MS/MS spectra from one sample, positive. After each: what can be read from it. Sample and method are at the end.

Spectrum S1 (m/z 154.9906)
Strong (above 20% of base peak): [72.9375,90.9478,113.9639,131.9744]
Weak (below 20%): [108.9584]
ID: Likely inorganic or metal-containing ion. Confidence 0.80. Elutes at 301 s.

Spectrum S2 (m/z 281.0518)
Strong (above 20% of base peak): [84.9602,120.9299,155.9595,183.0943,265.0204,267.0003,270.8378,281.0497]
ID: Likely siloxane background ion. This scan alone may not settle the call. Confidence 0.93. Elutes at 289 s.

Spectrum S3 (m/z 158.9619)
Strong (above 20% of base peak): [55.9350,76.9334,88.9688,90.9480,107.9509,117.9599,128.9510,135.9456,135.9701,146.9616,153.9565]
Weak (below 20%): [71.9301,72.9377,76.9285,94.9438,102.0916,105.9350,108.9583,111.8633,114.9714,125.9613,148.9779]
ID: Likely inorganic or metal-containing ion. Confidence 0.80. Elutes at 334 s.

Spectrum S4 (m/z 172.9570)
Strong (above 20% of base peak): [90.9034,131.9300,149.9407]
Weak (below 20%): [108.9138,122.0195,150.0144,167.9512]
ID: Likely inorganic or metal-containing ion. Confidence 0.80. Elutes at 327 s.

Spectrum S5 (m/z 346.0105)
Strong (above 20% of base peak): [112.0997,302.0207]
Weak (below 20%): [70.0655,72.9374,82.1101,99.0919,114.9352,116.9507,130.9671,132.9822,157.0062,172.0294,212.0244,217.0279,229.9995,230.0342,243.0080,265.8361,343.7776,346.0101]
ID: Neutral losses: CO2 to 302.0207. Elutes at 246 s.

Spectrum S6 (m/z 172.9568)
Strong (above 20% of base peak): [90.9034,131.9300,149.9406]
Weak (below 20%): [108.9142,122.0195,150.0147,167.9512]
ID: Likely inorganic or metal-containing ion. Confidence 0.80. Elutes at 285 s.

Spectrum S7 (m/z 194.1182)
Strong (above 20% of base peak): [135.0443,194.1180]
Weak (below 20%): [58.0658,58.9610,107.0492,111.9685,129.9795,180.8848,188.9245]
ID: [M]+ of C11H16NO2; best candidate, uncertain: (4-carboxyphenyl)methyl-trimethylazanium, C[N+](C)(C)Cc1ccc(C(=O)O)cc1. Confidence 0.58. Elutes at 322 s.
Possible structures for C11H16NO2 [M]+ (probability): (4-carboxyphenyl)methyl-trimethylazanium, C[N+](C)(C)Cc1ccc(C(=O)O)cc1: 58% | (3-carboxyphenyl)methyl-trimethylazanium, C[N+](C)(C)Cc1cccc(C(=O)O)c1: 6% | none of these: 36%
Peak assignments: 58.0658 C3H8N+ | 135.0443 C8H7O2+ loss of C3H9N | 194.1180 C11H16NO2+ precursor

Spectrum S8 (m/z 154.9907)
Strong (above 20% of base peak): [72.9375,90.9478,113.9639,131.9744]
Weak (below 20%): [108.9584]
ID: Likely inorganic or metal-containing ion. Confidence 0.80. Elutes at 270 s.

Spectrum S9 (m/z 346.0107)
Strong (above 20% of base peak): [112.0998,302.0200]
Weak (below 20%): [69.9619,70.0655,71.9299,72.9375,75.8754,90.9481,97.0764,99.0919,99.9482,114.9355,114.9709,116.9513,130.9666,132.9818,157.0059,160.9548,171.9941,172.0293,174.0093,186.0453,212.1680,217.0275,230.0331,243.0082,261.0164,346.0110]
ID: Candidate ion formulas, none certain: C9H13KN3O7S+ (81% of fragment height). Neutral losses: CO2 to 302.0200. Elutes at 337 s.

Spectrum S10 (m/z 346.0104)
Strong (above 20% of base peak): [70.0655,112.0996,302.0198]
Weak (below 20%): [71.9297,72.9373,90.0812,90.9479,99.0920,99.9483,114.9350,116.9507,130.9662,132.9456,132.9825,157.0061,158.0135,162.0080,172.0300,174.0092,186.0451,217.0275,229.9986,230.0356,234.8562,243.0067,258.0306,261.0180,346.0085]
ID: Neutral losses: CO2 to 302.0198. Elutes at 291 s.

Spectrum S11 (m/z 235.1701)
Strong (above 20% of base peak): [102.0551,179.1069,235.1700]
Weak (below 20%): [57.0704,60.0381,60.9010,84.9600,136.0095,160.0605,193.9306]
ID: Best ion formula, uncertain: C15H23O2+. Elutes at 322 s.

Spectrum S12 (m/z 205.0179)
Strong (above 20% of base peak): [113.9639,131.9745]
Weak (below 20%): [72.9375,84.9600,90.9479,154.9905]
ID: Likely inorganic or metal-containing ion. Confidence 0.80. Elutes at 333 s.

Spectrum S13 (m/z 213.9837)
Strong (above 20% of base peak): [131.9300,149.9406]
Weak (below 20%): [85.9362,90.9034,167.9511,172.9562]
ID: Likely inorganic or metal-containing ion. Confidence 0.80. Elutes at 323 s.

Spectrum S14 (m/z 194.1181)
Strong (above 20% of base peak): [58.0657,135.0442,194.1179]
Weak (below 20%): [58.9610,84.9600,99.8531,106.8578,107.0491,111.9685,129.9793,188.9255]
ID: Best ion formula, uncertain: C11H16NO2+. The call may need more than this one scan. Confidence 0.84. Elutes at 277 s.
Possible structures for C11H16NO2 [M]+ (probability): (4-carboxyphenyl)methyl-trimethylazanium, C[N+](C)(C)Cc1ccc(C(=O)O)cc1: 41% | (3-carboxyphenyl)methyl-trimethylazanium, C[N+](C)(C)Cc1cccc(C(=O)O)c1: 4% | none of these: 55%
Peak assignments: 58.0657 C3H8N+ | 107.0491 C7H7O+ loss of C4H9NO | 135.0442 C8H7O2+ loss of C3H9N | 194.1179 C11H16NO2+ precursor

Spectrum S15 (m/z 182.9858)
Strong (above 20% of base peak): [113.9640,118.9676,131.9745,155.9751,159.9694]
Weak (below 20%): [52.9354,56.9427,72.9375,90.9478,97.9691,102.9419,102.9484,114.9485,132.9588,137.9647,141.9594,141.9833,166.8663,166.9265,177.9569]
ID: Likely inorganic or metal-containing ion. Confidence 0.80. Elutes at 324 s.

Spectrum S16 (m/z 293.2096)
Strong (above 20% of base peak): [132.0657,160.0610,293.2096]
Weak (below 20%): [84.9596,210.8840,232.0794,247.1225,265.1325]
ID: Best ion formula, uncertain: C16H30NaO3+. This ion alone may not settle the call. Much of the strong signal is not assigned to this ion. Elutes at 258 s.

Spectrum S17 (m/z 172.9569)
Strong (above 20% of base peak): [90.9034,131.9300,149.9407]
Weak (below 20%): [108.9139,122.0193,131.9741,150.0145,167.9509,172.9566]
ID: Likely inorganic or metal-containing ion. Confidence 0.80. Elutes at 252 s.

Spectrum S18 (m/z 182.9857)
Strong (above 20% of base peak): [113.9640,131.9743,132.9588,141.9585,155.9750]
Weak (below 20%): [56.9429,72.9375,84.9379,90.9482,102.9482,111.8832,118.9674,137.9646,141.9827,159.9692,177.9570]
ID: Likely inorganic or metal-containing ion. Confidence 0.80. Elutes at 263 s.

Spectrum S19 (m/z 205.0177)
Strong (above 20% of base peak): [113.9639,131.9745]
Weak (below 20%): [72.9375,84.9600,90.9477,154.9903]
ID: Likely inorganic or metal-containing ion. Confidence 0.80. Elutes at 303 s.

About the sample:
Acquired on: Q Exactive
Study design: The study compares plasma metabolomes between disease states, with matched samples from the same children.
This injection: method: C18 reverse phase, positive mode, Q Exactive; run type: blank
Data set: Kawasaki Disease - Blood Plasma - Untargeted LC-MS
